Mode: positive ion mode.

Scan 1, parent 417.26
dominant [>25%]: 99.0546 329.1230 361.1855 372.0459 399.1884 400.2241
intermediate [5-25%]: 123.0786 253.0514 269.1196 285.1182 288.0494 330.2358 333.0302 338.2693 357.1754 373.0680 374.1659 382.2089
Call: Low-mass fragments fit 99.0546 C4H7N2O+. No confident formula. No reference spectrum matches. RT = 1.9 min

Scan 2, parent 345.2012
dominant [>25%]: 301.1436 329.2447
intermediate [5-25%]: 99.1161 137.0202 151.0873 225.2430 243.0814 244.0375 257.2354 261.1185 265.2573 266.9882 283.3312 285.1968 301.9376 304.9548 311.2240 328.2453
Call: Low-mass fragments fit 99.1161 C7H15+. No confident formula. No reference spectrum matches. RT = 2.5 min

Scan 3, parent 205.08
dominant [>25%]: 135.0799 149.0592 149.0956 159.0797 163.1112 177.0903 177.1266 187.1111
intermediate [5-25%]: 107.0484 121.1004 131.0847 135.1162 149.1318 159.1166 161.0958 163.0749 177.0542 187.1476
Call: Low-mass fragments fit 131.0847 C10H11+. No confident formula. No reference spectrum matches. RT = 3.7 min

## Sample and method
Organism or sample type: Homo sapiens
MS platform: LTQ Orbitrap Velos
Time: 24 h
Material: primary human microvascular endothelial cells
Treatment: mock infection
Extract: MPLEx chloroform phase (lipids)
Method: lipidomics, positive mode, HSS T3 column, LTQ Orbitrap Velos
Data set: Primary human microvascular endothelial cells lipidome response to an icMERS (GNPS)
Tags: omics, lipidomics, MERS-CoV
MassIVE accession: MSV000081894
